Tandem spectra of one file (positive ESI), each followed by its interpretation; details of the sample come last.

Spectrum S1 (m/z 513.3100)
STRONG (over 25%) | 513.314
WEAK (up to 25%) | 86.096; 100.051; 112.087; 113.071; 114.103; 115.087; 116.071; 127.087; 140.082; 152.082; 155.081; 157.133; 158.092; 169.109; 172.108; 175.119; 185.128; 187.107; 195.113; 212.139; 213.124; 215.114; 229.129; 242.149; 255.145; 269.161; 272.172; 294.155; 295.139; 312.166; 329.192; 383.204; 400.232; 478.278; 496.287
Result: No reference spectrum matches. Ranked ion formulas (unconfirmed): C25H45N4O5S+ (88% of fragment height). Assuming C25H45N4O5S+: fragments: 400.232 C24H34NO2S+, 295.139 C13H19N4O4+, 269.161 C12H21N4O3+, 255.145 C11H19N4O3+, 242.149 C11H20N3O3+, 229.129 C9H17N4O3+, 215.114 C8H15N4O3+, 213.124 C10H17N2O3+, 212.139 C10H18N3O2+, 195.113 C10H15N2O2+, 187.107 C8H15N2O3+, 185.128 C9H17N2O2+, 175.119 C6H15N4O2+, 172.108 C7H14N3O2+, 169.109 C7H13N4O+, 158.092 C6H12N3O2+, 157.133 C8H17N2O+, 155.081 C7H11N2O2+, 152.082 C7H10N3O+, 140.082 C6H10N3O+, 127.087 C6H11N2O+, 116.071 C5H10NO2+, 115.087 C5H11N2O+, 114.103 C5H12N3+, 113.071 C5H9N2O+, 112.087 C5H10N3+, 100.051 C3H6N3O+, 86.096 C5H12N+. RT 0.5 min.

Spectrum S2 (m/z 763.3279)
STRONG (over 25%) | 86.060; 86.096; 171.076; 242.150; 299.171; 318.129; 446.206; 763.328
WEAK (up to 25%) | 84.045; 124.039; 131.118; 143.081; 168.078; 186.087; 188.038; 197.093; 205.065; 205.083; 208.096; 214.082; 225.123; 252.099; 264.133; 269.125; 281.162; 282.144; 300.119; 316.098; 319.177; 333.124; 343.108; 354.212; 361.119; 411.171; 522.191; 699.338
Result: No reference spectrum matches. No formula scored well. Fragments with one fitting formula: 171.076 C7H11N2O3+, 143.081 C6H11N2O2+, 131.118 C6H15N2O+, 124.039 C6H6NO2+, 86.096 C5H12N+, 86.060 C4H8NO+. RT 0.5 min.

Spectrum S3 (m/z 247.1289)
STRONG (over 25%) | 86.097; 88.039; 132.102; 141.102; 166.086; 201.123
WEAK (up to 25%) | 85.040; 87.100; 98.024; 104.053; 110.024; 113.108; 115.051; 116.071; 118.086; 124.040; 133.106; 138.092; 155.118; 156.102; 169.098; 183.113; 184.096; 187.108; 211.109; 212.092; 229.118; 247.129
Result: Ion C10H19N2O5+, likely [M+H]+ of C10H18N2O5; structure open. RT 0.8 min.
Possible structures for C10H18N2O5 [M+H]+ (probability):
  aspartylleucine, CC(C)CC(NC(=O)C(N)CC(=O)O)C(=O)O (0.30)
  Asp-Ile, CCC(C)C(NC(=O)C(N)CC(=O)O)C(=O)O (0.23)
  other (0.47)
Peak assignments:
  86.097 C5H12N+
  88.039 C3H6NO2+
  110.024 C5H4NO2+
  116.071 C5H10NO2+
  132.102 C6H14NO2+
  141.102 C7H13N2O+
  155.118 C8H15N2O+ (C2H4O4 lost)
  166.086 C9H12NO2+ (CH7NO3 lost)
  183.113 C9H15N2O2+ (CH2O2 + H2O lost)
  184.096 C9H14NO3+ (CH5NO2 lost)
  187.108 C8H15N2O3+ (C2H4O2 lost)
  201.123 C9H17N2O3+ (CH2O2 lost)
  212.092 C10H14NO4+ (H2O + NH3 lost)
  229.118 C10H17N2O4+ (H2O lost)
  247.129 C10H19N2O5+ (precursor)

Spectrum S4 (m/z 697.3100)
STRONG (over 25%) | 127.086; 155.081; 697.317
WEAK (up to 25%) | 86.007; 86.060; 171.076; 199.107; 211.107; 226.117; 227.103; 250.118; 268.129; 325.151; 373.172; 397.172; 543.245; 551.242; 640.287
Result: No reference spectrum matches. No formula scored well. Fragments with one fitting formula: 171.076 C7H11N2O3+, 155.081 C7H11N2O2+, 127.086 C6H11N2O+, 86.060 C4H8NO+. RT 0.8 min.

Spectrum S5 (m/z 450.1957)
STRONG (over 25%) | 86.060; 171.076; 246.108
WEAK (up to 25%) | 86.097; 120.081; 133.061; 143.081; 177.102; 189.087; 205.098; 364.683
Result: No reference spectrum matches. No formula scored well. Fragments with one fitting formula: 171.076 C7H11N2O3+, 143.081 C6H11N2O2+, 120.081 C8H10N+, 86.060 C4H8NO+. RT 1.4 min.

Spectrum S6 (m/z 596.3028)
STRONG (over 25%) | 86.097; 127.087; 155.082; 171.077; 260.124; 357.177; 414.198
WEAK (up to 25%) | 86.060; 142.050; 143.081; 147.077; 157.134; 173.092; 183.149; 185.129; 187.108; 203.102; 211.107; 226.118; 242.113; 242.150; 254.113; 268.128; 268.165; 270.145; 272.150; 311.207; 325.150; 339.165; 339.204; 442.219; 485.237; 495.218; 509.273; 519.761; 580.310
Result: Best ion formula, uncertain: C26H42N7O9+. A better scan would help confirm this. RT 1.6 min.
Peak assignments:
  86.060 C4H8NO+
  86.097 C5H12N+
  127.087 C6H11N2O+
  143.081 C6H11N2O2+
  147.077 C5H11N2O3+
  155.082 C7H11N2O2+
  157.134 C8H17N2O+
  171.077 C7H11N2O3+
  183.149 C10H19N2O+
  185.129 C9H17N2O2+
  187.108 C8H15N2O3+
  203.102 C8H15N2O4+
  211.107 C10H15N2O3+
  226.118 C10H16N3O3+
  242.150 C11H20N3O3+
  254.113 C11H16N3O4+
  260.124 C10H18N3O5+
  268.128 C12H18N3O4+
  270.145 C12H20N3O4+
  339.204 C16H27N4O4+
  357.177 C15H25N4O6+
  414.198 C17H28N5O7+
  442.219 C20H32N3O8+

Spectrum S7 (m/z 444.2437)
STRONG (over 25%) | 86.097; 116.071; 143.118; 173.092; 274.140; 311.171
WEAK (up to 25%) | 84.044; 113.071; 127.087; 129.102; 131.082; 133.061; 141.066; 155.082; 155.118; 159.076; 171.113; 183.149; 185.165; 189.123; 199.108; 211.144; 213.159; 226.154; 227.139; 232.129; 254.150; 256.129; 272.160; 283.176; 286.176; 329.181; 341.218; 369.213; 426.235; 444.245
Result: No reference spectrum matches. No formula scored well. Fragments with one fitting formula: 173.092 C7H13N2O3+, 171.113 C8H15N2O2+, 159.076 C6H11N2O3+, 155.082 C7H11N2O2+, 143.118 C7H15N2O+, 141.066 C6H9N2O2+, 129.102 C6H13N2O+, 127.087 C6H11N2O+, 116.071 C5H10NO2+, 86.097 C5H12N+, 84.044 C4H6NO+. RT 1.7 min.

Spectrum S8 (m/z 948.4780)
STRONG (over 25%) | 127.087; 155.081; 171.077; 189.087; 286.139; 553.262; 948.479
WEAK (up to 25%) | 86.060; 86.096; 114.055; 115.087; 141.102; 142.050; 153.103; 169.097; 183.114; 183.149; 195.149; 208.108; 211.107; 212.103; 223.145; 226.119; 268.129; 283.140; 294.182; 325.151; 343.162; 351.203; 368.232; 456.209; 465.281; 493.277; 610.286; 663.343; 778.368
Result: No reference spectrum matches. No formula scored well. Fragments with one fitting formula: 171.077 C7H11N2O3+, 169.097 C8H13N2O2+, 155.081 C7H11N2O2+, 153.103 C8H13N2O+, 142.050 C6H8NO3+, 141.102 C7H13N2O+, 127.087 C6H11N2O+, 115.087 C5H11N2O+, 114.055 C5H8NO2+, 86.096 C5H12N+, 86.060 C4H8NO+. RT 1.8 min.

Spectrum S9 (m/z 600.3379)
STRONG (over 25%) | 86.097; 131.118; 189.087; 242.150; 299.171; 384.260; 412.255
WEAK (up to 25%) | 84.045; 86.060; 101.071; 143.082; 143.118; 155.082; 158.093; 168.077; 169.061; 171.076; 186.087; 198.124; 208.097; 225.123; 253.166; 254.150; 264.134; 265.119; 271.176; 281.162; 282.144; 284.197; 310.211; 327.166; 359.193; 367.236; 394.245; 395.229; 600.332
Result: Best ion formula, uncertain: C26H46N7O9+. A better scan would help confirm this. RT 2.0 min.
Peak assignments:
  86.060 C4H8NO+
  86.097 C5H12N+
  131.118 C6H15N2O+
  171.076 C7H11N2O3+
  186.087 C7H12N3O3+
  189.087 C7H13N2O4+
  208.097 C11H14NO3+
  225.123 C11H17N2O3+
  242.150 C11H20N3O3+
  281.162 C13H21N4O3+
  282.144 C13H20N3O4+
  600.332 C26H46N7O9+ (precursor)

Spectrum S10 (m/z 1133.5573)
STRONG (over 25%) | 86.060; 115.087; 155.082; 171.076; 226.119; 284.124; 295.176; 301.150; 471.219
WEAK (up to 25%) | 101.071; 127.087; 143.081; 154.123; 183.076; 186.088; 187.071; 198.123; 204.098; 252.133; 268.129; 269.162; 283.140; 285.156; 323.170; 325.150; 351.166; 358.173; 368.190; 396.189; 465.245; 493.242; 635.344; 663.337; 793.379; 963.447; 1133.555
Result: Best ion formula, uncertain: C49H77N14O17+. RT 2.0 min.
Peak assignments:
  86.060 C4H8NO+
  101.071 C4H9N2O+
  115.087 C5H11N2O+
  127.087 C6H11N2O+
  143.081 C6H11N2O2+
  154.123 C9H16NO+
  155.082 C7H11N2O2+
  171.076 C7H11N2O3+
  183.076 C8H11N2O3+
  186.088 C7H12N3O3+
  187.071 C7H11N2O4+
  204.098 C7H14N3O4+
  226.119 C10H16N3O3+
  252.133 C10H16N6O2+•
  268.129 C12H18N3O4+
  269.162 C12H21N4O3+
  284.124 C12H18N3O5+
  1133.555 C49H77N14O17+ (precursor)

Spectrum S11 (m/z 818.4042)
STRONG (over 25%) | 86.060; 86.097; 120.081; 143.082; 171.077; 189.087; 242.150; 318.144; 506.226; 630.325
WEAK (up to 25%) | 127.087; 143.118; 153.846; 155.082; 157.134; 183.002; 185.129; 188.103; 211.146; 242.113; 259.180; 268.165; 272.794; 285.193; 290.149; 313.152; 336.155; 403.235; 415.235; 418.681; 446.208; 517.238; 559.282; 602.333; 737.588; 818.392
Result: Ion C35H57N9NaO12+, likely [M+Na]+ of C35H57N9O12; structure open. This ion alone may not settle the call. RT 2.2 min.
Peak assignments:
  86.060 C4H8NO+
  86.097 C5H12N+
  120.081 C8H10N+
  143.082 C6H11N2O2+
  155.082 C7H11N2O2+
  157.134 C8H17N2O+
  171.077 C7H11N2O3+
  185.129 C9H17N2O2+
  188.103 C7H14N3O3+
  189.087 C7H13N2O4+
  242.150 C11H20N3O3+
  259.180 C16H23N2O+
  285.193 C13H25N4O3+
  290.149 C15H20N3O3+

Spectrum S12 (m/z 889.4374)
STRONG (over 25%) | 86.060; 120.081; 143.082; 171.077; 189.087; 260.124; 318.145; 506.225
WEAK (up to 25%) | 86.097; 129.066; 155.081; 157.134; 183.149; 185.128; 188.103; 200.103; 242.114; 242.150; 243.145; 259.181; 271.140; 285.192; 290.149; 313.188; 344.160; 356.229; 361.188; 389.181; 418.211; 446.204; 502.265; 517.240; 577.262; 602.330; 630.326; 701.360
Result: Best ion formula, uncertain: C40H61N10O13+. RT 2.2 min.
Peak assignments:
  86.060 C4H8NO+
  86.097 C5H12N+
  120.081 C8H10N+
  129.066 C5H9N2O2+
  143.082 C6H11N2O2+
  155.081 C7H11N2O2+
  157.134 C8H17N2O+
  171.077 C7H11N2O3+
  183.149 C10H19N2O+
  185.128 C9H17N2O2+
  188.103 C7H14N3O3+
  189.087 C7H13N2O4+
  200.103 C8H14N3O3+
  242.114 C10H16N3O4+
  242.150 C11H20N3O3+
  243.145 C10H19N4O3+
  259.181 C16H23N2O+
  260.124 C10H18N3O5+
  271.140 C11H19N4O4+
  285.192 C13H25N4O3+
  318.145 C16H20N3O4+
  344.160 C18H22N3O4+
  418.211 C21H24N9O+

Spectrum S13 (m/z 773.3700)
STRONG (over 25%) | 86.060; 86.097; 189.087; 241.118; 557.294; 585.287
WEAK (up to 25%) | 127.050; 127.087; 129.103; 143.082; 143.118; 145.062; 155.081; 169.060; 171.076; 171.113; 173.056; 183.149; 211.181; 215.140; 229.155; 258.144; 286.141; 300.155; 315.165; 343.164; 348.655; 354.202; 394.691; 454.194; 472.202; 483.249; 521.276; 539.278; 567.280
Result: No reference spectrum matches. No formula scored well. Fragments with one fitting formula: 173.056 C6H9N2O4+, 171.113 C8H15N2O2+, 171.076 C7H11N2O3+, 169.060 C7H9N2O3+, 155.081 C7H11N2O2+, 143.118 C7H15N2O+, 143.082 C6H11N2O2+, 129.103 C6H13N2O+, 127.087 C6H11N2O+, 127.050 C5H7N2O2+, 86.097 C5H12N+, 86.060 C4H8NO+. RT 2.2 min.

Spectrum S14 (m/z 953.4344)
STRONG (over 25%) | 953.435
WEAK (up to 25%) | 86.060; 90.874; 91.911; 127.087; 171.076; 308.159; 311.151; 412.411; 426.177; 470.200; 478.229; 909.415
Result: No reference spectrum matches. No formula scored well. Fragments with one fitting formula: 171.076 C7H11N2O3+, 127.087 C6H11N2O+, 86.060 C4H8NO+. RT 2.3 min.

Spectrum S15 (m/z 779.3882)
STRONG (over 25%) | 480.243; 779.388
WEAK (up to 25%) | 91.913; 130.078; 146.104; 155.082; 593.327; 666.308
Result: Best ion formula, uncertain: C33H56N8NaO12+. This ion alone may not settle the call. RT 2.7 min.
Peak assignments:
  155.082 C7H11N2O2+
  779.388 C33H56N8NaO12+ (precursor)

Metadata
Source: Bacillus
Mass spectrometer: Q Exactive
Preparation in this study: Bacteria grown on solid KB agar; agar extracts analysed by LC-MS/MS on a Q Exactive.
Sample metadata: strain: FZB42; time: 48 h
Project: Pseud Bac interaction
Repository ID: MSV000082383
